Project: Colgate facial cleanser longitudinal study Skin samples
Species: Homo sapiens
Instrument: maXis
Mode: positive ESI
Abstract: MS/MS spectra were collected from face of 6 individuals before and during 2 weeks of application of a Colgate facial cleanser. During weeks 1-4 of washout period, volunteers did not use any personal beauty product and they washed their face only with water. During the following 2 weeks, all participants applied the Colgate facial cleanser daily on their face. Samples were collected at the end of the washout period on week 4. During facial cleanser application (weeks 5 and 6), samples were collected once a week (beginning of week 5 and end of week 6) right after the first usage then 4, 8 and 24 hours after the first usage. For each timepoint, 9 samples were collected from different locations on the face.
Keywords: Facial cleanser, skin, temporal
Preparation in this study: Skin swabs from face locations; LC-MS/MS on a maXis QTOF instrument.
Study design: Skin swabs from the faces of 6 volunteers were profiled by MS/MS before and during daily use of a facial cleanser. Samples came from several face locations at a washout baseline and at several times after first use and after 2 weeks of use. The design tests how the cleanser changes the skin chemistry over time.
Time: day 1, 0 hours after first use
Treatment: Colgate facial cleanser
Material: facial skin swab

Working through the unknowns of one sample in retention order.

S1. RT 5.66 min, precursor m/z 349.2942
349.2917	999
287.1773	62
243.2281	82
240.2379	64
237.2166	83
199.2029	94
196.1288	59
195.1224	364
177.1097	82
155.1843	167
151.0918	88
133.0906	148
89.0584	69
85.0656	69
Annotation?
Tentatively 2-[2-[2-(2-undecoxyethoxy)ethoxy]ethoxy]ethanol, CCCCCCCCCCCOCCOCCOCCOCCO or a related isomer (C19H40O5, [M+H]+).

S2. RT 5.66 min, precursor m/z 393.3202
393.3189	999	C21H45O6+ precursor
309.2140	39
291.1216	48
243.2287	91
239.1467	316	C10H23O6+
221.1287	63
177.1101	147
157.1018	49	C12H13+
156.0778	102
133.0845	174
111.1168	38	C8H15+
107.0685	54
99.1170	119	C7H15+
89.0608	55
Which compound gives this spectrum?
Tentative composition C21H45O6+. Confidence 0.58.
Ranked candidates for C21H44O6 [M+H]+: 2-[2-[2-[2-(2-undecoxyethoxy)ethoxy]ethoxy]ethoxy]ethanol, CCCCCCCCCCCOCCOCCOCCOCCOCCO (0.38); none of these (0.62)

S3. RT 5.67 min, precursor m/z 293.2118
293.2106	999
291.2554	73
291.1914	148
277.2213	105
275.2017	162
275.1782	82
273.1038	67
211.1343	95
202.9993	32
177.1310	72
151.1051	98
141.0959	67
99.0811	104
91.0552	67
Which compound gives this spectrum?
Tentative composition C18H29O3+. A better scan would help confirm this.

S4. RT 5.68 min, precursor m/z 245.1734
245.1729	271	C13H25O4+ precursor
219.9400	42
217.1441	999	C11H21O4+ (loss of C2H4)
203.1340	85
199.1681	62	C12H23O2+ (loss of CH2O2)
199.1392	72
190.0781	75
189.1431	93
161.1170	105	C8H17O3+ (loss of C5H8O)
139.1123	87	C9H15O+
125.0982	253
124.0832	74
107.0876	108
97.0990	186
Which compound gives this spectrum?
C13H25O4+; most likely C13H24O4 as [M+H]+. No structure assigned. Likely class: Fatty Acyls. A better scan would help confirm this. Confidence 0.90.
Ranked candidates for C13H24O4 [M+H]+: Diethyl azelate, CCOC(=O)CCCCCCCC(=O)OCC (0.11); diethyl 2-hexylpropanedioate, CCCCCCC(C(=O)OCC)C(=O)OCC (0.05); none of these (0.84)

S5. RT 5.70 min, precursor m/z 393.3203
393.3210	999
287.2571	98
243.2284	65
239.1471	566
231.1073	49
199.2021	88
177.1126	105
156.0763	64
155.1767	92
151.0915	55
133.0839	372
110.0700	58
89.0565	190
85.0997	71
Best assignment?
Composition C21H45O6+; not identified further. A better scan would help confirm this.

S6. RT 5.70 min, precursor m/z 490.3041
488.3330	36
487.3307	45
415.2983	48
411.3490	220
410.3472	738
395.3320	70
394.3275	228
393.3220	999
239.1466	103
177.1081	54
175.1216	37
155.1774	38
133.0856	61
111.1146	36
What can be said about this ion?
C21H48NO9S+; most likely C21H44O9S as [M+NH4]+. No structure assigned.

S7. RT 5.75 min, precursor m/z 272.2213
272.2199	983	C15H30NO3+ precursor
270.3104	41
255.2379	56
235.2030	38
203.0963	37
183.1726	161	C12H23O+ (loss of C3H7NO2)
163.1494	48
109.0995	69
90.0539	999	C3H8NO2+
What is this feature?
Tentatively N-Dodecanoyl-N-methylglycine, CCCCCCCCCCCC(=O)N(C)CC(=O)O or a related isomer (C15H29NO3, [M+H]+). Likely class: Carboxylic acids and derivatives. A better scan would help confirm this. Confidence 0.52.
Ranked candidates for C15H29NO3 [M+H]+: N-Dodecanoyl-N-methylglycine, CCCCCCCCCCCC(=O)N(C)CC(=O)O (0.47); none of these (0.53)

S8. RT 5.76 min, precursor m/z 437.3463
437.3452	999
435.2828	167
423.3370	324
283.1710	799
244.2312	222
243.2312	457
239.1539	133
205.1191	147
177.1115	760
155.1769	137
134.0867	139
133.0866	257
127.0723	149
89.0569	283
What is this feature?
C23H49O7+; most likely C23H48O7 as [M+H]+. No structure assigned. Much of the strong signal is not assigned to this ion.

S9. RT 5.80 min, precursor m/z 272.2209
272.2207	890	C15H30NO3+ precursor
235.2078	37
184.1725	33
155.0901	31
91.0596	38
90.0539	999	C3H8NO2+
Best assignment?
C15H30NO3+; most likely C15H29NO3 as [M+H]+. No structure assigned. Likely class: Carboxylic acids and derivatives. A better scan would help confirm this. Confidence 0.88.
Ranked candidates for C15H29NO3 [M+H]+: N-Dodecanoyl-N-methylglycine, CCCCCCCCCCCC(=O)N(C)CC(=O)O (0.09); 2-(dodecanoylamino)propanoic acid, CCCCCCCCCCCC(=O)NC(C)C(=O)O (0.06); none of these (0.85)

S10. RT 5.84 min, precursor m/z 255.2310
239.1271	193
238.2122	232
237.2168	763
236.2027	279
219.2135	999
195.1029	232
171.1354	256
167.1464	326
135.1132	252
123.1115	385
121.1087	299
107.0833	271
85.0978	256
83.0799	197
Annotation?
C16H31O2+; most likely C16H30O2 as [M+H]+. No structure assigned. Much of the strong signal is not assigned to this ion.

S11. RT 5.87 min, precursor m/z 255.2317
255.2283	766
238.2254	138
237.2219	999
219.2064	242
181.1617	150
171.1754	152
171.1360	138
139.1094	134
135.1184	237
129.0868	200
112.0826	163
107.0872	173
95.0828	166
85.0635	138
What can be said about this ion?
Neutral losses: H2O to 237.2219. Fragments with one fitting formula: 171.1754 C11H23O+. No formula scored well. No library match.

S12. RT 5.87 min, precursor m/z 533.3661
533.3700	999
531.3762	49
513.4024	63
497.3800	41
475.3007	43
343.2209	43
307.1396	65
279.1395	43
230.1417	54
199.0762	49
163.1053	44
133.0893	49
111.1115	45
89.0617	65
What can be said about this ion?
Tentative composition C26H54NaO9+. Another ion of the same compound would help confirm this.

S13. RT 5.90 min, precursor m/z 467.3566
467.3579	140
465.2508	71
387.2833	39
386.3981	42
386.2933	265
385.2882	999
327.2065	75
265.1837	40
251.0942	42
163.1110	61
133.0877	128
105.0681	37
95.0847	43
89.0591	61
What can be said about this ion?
Tentative composition C24H51O8+. A better scan would help confirm this. Much of the strong signal is not assigned to this ion.

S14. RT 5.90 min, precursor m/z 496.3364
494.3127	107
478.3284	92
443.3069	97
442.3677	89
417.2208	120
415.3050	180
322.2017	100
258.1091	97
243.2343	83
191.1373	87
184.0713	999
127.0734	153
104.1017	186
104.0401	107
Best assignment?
No formula scored well. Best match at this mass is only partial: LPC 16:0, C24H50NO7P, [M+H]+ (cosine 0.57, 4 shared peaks).

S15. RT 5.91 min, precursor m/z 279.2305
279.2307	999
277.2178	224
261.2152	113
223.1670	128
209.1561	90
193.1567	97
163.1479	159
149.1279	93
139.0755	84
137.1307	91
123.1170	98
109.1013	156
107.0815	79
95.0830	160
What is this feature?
Composition C18H31O2+; not identified further.

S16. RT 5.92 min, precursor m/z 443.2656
441.2562	73
427.3024	61
377.1287	50
364.3103	95
363.3098	999	C20H43O5+ (loss of SO3)
204.1197	85
203.0589	52
196.1256	50
195.1235	50	C8H19O5+
185.1289	62
177.1105	85	C8H17O4+
167.1413	54
133.0842	197
89.0556	62
Annotation?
Tentatively CCCCCCCCCCCCOCCOCCOCCOCCOS(=O)(=O)O or a related isomer (C20H42O8S, [M+H]+). A better scan would help confirm this. Confidence 0.53.
Ranked candidates for C20H42O8S [M+H]+: CCCCCCCCCCCCOCCOCCOCCOCCOS(=O)(=O)O (0.53); none of these (0.47)

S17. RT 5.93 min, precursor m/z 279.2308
279.2314	999	C18H31O2+ precursor
277.2159	54
261.2223	49	C18H29O+ (loss of H2O)
243.2123	47	C18H27+ (loss of 2 H2O)
219.2073	33
209.1526	136	C13H21O2+ (loss of C5H10)
195.1378	78	C12H19O2+ (loss of C6H12)
177.1240	36
167.1064	35	C10H15O2+
137.1317	125	C10H17+
133.1012	32	C10H13+
123.1144	71
109.1001	132	C8H13+
95.0844	165	C7H11+
Annotation?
Composition C18H31O2+; not identified further. Likely class: Fatty Acyls. Confidence 1.00.

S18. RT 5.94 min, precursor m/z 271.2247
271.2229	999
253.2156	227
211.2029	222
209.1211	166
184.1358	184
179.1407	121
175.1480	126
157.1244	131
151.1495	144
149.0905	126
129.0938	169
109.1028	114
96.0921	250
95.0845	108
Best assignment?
Neutral losses: H2O to 253.2156, C2H4O2 to 211.2029. No formula scored well. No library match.

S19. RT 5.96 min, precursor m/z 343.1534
240.2332	116
164.0772	155
163.0741	999	C10H11O2+ from *CC(C)OC(=O)c1ccccc1
105.0328	203	C7H5O+ benzoyl
What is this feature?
Likely Di(propylene glycol) dibenzoate, CC(COCC(C)OC(=O)c1ccccc1)OC(=O)c1ccccc1 (C20H22O5, [M+H]+). A better scan would help confirm this. Confidence 0.74.
Ranked candidates for C20H22O5 [M+H]+: Di(propylene glycol) dibenzoate, CC(COCC(C)OC(=O)c1ccccc1)OC(=O)c1ccccc1 (0.74); 2-(2-benzoyloxypropoxy)propyl benzoate, CC(COC(=O)c1ccccc1)OCC(C)OC(=O)c1ccccc1 (0.05); none of these (0.21)

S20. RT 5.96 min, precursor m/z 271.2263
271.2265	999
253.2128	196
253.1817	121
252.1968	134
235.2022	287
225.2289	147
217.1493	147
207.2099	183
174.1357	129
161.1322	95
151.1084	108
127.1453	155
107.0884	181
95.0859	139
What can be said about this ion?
Composition C16H31O3+; not identified further. A better scan would help confirm this.

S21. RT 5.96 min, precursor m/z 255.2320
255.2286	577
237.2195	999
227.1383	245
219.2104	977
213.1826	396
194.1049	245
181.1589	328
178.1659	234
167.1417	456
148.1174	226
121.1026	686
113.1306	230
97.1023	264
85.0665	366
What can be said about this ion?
Neutral losses: 2 H2O to 219.2104. Fragments with one fitting formula: 97.1023 C7H13+. No formula scored well. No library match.

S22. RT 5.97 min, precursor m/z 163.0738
163.0744	999	C10H11O2+ precursor
134.0962	55
132.0818	16
106.0401	60
105.0330	151	C7H5O+ (loss of C3H6O)
Best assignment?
C10H11O2+; most likely C10H10O2 as [M+H]+. No structure assigned. Confidence 0.83.
Ranked candidates for C10H10O2 [M+H]+: Benzoylacetone, CC(=O)CC(=O)c1ccccc1 (0.10); Allyl benzoate, C=CCOC(=O)c1ccccc1 (0.04); none of these (0.86)

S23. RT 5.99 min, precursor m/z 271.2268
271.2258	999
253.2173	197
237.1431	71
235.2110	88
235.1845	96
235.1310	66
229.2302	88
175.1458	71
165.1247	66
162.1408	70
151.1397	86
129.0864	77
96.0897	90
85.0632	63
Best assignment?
Tentative composition C16H31O3+.

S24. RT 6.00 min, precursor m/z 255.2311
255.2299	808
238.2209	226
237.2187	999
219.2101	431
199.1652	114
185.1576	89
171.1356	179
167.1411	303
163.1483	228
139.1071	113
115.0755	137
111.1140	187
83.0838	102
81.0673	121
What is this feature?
Composition C16H31O2+; not identified further. A better scan would help confirm this.

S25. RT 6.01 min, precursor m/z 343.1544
240.2303	128
164.0788	116
163.0742	999	C10H11O2+
105.0322	159	C7H5O+
What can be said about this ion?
[M+H]+ of C20H22O5; probably Di(propylene glycol) dibenzoate, CC(COCC(C)OC(=O)c1ccccc1)OC(=O)c1ccccc1 or a near isomer. A better scan would help confirm this. Confidence 0.70.
Ranked candidates for C20H22O5 [M+H]+: Di(propylene glycol) dibenzoate, CC(COCC(C)OC(=O)c1ccccc1)OC(=O)c1ccccc1 (0.38); none of these (0.62)

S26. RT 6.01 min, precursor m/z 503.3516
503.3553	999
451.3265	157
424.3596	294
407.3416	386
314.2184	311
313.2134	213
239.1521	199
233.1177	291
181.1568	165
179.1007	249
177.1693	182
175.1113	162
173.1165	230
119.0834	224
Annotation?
Tentative composition C25H52NaO8+. Another ion of the same compound would help confirm this. Much of the strong signal is not assigned to this ion.

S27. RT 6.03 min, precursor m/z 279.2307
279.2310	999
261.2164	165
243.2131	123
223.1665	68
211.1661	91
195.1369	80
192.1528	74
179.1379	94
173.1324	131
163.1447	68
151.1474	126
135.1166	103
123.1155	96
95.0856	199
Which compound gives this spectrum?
Composition C18H31O2+; not identified further.

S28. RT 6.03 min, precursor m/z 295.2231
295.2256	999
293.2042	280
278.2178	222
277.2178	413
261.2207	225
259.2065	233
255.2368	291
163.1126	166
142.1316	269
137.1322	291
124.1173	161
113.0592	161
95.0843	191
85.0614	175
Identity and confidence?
No formula scored well. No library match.

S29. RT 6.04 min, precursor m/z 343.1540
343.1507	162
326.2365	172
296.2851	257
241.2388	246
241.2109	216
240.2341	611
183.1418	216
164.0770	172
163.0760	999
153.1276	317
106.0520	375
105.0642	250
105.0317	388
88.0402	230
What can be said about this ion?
[M+H]+ of C20H22O5; best candidate, uncertain: Di(propylene glycol) dibenzoate, CC(COCC(C)OC(=O)c1ccccc1)OC(=O)c1ccccc1. Much of the strong signal is not assigned to this ion.
